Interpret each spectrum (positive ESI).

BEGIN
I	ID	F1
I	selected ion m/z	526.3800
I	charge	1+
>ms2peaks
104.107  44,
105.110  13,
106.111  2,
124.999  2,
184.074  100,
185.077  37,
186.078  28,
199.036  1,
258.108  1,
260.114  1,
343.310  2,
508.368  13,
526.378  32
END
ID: Ion formula probably C26H55NO7P+. Class: Glycerophospholipids. What was isolated is the M+2 isotope of that ion. (p = 0.88). Elutes at 9.2 min.

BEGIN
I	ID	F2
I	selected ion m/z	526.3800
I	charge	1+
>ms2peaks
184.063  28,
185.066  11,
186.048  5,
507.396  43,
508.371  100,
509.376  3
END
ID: Ion formula probably C26H55NO7P+. What was isolated is the M+2 isotope of that ion. Elutes at 9.2 min.

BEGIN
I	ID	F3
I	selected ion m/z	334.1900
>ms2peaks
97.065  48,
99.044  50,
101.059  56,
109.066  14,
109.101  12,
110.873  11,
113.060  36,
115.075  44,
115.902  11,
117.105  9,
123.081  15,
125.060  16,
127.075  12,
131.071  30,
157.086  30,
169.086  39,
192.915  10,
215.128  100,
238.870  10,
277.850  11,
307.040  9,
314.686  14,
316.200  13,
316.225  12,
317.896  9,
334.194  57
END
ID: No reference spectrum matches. Formula: undetermined. Low-mass fragments fit 157.086 C8H13O3+, 131.071 C6H11O3+, 125.060 C7H9O2+, 123.081 C8H11O+, 113.060 C6H9O2+, 109.101 C8H13+. Elutes at 9.2 min.

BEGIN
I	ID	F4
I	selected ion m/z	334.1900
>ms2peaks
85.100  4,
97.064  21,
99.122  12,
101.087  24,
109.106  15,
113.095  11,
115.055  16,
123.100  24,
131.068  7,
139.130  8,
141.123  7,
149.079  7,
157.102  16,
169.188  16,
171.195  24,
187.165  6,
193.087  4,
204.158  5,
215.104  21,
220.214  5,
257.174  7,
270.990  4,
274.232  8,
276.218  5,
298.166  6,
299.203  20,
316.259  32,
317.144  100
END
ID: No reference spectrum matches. Formula: undetermined. Low-mass fragments fit 157.102 C12H13+, 115.055 C9H7+. Elutes at 9.2 min.

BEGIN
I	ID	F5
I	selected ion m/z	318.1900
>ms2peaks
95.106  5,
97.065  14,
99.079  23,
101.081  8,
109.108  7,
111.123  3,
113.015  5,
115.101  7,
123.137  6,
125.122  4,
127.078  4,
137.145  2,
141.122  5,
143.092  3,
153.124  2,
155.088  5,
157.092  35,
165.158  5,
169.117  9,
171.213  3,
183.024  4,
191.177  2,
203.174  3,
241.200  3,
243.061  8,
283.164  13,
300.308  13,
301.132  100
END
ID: Composition C15H28NO6+; not identified further. This scan alone may not settle the call. Much of the strong signal is not assigned to this ion. Elutes at 9.4 min.

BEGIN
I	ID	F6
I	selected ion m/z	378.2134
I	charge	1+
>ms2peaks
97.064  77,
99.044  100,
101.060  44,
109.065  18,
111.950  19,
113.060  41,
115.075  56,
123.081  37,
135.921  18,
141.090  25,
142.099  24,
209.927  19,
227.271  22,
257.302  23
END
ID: Ion formula probably C17H32NO8+. This spectrum alone may not be enough to confirm it. (p = 0.54). Elutes at 9.4 min.
Peak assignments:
97.064 C6H9O+
99.044 C5H7O2+
101.060 C5H9O2+
109.065 C7H9O+
113.060 C6H9O2+
115.075 C6H11O2+
123.081 C8H11O+
141.090 C8H13O2+

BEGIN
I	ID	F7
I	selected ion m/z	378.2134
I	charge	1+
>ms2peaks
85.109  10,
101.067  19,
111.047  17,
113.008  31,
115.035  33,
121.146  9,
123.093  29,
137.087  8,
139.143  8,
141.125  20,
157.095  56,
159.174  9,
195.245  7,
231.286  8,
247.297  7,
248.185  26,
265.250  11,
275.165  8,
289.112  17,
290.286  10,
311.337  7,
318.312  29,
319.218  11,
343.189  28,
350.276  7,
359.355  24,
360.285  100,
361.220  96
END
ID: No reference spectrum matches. Formula: undetermined. Low-mass fragments fit 159.174 C10H23O+. Elutes at 9.4 min.

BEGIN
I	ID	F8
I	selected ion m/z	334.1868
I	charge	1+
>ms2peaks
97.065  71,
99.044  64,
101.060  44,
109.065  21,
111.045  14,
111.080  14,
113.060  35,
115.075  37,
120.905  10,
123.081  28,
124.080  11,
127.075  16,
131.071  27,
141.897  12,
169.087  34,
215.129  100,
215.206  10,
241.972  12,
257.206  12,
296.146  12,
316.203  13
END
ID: Ion formula probably C15H28NO7+. This spectrum alone may not be enough to confirm it. (p = 0.81). Elutes at 9.4 min.
Peak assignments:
97.065 C6H9O+
99.044 C5H7O2+
101.060 C5H9O2+
109.065 C7H9O+
111.045 C6H7O2+
111.080 C7H11O+
113.060 C6H9O2+
115.075 C6H11O2+
123.081 C8H11O+
127.075 C7H11O2+
131.071 C6H11O3+
169.087 C9H13O3+
215.129 C11H19O4+

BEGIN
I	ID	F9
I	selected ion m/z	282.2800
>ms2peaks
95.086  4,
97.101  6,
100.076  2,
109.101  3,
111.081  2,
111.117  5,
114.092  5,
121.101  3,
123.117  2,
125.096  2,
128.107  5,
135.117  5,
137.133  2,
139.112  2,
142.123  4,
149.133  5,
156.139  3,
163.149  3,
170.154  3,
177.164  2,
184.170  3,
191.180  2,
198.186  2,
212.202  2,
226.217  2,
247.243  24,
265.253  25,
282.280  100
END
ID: A weak lead: FA 18:1 amide, C18H35NO, [M+H]+. (p = 0.61). Elutes at 9.5 min.
Peak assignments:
95.086 C7H11+
97.101 C7H13+
100.076 C5H10NO+
109.101 C8H13+
111.081 C7H11O+
111.117 C8H15+
114.092 C6H12NO+
121.101 C9H13+
123.117 C9H15+
125.096 C8H13O+
128.107 C7H14NO+
135.117 C10H15+
137.133 C10H17+
139.112 C9H15O+
142.123 C8H16NO+
149.133 C11H17+
156.139 C9H18NO+
170.154 C10H20NO+
184.170 C11H22NO+ loss of C7H14
198.186 C12H24NO+ loss of C6H12
212.202 C13H26NO+ loss of C5H10
226.217 C14H28NO+ loss of C4H8
247.243 C18H31+ loss of H2O + NH3
265.253 C18H33O+ loss of NH3
282.280 C18H36NO+ (precursor)

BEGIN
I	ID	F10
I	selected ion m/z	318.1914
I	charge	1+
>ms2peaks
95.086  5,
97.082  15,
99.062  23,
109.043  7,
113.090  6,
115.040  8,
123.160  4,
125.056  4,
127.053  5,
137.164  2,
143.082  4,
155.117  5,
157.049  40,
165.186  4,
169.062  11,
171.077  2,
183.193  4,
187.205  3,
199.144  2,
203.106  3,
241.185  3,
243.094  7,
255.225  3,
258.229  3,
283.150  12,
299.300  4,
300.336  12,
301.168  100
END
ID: Ion formula probably C15H28NO6+. This scan alone may not settle the call. Elutes at 9.6 min.

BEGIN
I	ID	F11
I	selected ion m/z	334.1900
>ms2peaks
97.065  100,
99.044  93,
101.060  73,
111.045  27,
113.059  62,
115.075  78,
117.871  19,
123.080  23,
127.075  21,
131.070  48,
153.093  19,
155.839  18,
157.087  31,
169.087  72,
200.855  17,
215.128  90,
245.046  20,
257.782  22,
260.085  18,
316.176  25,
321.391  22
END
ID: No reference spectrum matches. Formula: undetermined. Low-mass fragments fit 169.087 C9H13O3+, 131.070 C6H11O3+, 111.045 C6H7O2+, 99.044 C5H7O2+. Elutes at 9.6 min.

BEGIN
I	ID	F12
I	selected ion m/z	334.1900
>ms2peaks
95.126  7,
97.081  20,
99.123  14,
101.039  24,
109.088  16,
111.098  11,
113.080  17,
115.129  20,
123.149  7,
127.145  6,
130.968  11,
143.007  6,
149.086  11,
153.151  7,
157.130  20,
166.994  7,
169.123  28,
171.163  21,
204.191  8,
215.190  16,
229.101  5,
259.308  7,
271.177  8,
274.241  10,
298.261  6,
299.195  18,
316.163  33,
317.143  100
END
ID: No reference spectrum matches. Formula: undetermined. Low-mass fragments fit 169.123 C10H17O2+, 101.039 C8H5+. Elutes at 9.6 min.

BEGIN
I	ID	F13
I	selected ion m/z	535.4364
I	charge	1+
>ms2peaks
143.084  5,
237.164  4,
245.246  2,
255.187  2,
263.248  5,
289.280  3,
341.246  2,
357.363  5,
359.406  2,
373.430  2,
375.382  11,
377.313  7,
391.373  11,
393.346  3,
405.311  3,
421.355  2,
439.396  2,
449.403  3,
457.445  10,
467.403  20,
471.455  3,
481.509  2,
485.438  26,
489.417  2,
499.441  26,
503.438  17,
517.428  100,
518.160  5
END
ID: Ion formula probably C33H59O5+. Elutes at 9.6 min.

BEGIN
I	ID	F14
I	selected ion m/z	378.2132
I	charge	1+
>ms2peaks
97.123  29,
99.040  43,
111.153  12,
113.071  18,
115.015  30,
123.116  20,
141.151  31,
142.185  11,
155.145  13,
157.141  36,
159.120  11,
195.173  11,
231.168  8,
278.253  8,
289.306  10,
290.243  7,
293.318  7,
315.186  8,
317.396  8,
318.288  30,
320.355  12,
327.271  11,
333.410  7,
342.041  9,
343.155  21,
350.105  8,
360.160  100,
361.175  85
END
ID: Ion formula probably C17H32NO8+. This scan alone may not settle the call. Much of the strong signal is not assigned to this ion. Elutes at 9.8 min.

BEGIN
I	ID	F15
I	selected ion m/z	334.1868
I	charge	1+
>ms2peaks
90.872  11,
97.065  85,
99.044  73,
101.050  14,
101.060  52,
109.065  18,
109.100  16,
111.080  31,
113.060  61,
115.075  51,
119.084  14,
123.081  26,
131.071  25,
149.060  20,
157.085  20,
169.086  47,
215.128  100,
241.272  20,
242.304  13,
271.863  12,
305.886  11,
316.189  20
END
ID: Ion formula probably C15H28NO7+. This spectrum alone may not be enough to confirm it. (p = 0.81). Elutes at 9.8 min.
Peak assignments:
97.065 C6H9O+
99.044 C5H7O2+
101.060 C5H9O2+
109.065 C7H9O+
109.100 C8H13+
111.080 C7H11O+
113.060 C6H9O2+
115.075 C6H11O2+
123.081 C8H11O+
131.071 C6H11O3+
149.060 C9H9O2+
169.086 C9H13O3+
215.128 C11H19O4+

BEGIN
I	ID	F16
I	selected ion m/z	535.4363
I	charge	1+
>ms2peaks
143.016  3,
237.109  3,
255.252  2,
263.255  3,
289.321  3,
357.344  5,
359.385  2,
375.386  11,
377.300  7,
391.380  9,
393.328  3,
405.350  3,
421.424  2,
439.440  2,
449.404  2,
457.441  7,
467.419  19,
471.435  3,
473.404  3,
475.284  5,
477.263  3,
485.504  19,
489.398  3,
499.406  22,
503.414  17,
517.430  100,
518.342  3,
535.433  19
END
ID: Ion formula probably C33H59O5+. This scan alone may not settle the call. Elutes at 9.8 min.

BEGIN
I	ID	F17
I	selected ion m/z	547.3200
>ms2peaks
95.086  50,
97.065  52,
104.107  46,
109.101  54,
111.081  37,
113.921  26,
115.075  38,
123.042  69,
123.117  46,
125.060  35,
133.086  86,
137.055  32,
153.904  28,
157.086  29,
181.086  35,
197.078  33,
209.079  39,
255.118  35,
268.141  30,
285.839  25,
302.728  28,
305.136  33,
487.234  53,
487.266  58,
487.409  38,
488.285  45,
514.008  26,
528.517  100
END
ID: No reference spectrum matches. Formula: undetermined. Low-mass fragments fit 157.086 C8H13O3+, 133.086 C6H13O3+, 123.117 C9H15+, 111.081 C7H11O+, 109.101 C8H13+, 104.107 C5H14NO+, 97.065 C6H9O+, 95.086 C7H11+. Possible markers: 133.086 (polyethylene glycol unit), 104.107 (choline). Elutes at 9.8 min.

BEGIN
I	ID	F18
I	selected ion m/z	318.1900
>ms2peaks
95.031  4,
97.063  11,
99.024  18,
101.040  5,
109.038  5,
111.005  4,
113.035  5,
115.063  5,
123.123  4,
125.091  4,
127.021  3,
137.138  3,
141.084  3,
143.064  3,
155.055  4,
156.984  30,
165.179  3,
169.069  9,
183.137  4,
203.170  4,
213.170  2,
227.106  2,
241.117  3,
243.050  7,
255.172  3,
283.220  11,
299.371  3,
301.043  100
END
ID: Composition C15H28NO6+; not identified further. This scan alone may not settle the call. Much of the strong signal is not assigned to this ion. Elutes at 9.9 min.

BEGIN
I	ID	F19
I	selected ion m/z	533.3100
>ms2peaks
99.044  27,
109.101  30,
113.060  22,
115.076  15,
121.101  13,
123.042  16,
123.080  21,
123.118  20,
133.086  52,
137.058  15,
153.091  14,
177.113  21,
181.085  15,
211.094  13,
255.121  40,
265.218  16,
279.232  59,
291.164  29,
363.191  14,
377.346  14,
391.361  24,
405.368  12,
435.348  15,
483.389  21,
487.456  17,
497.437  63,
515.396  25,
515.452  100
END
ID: Ion formula probably C30H45O8+. This scan alone may not settle the call. Elutes at 9.9 min.

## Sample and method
Instrument: LTQ Velos ETD
Study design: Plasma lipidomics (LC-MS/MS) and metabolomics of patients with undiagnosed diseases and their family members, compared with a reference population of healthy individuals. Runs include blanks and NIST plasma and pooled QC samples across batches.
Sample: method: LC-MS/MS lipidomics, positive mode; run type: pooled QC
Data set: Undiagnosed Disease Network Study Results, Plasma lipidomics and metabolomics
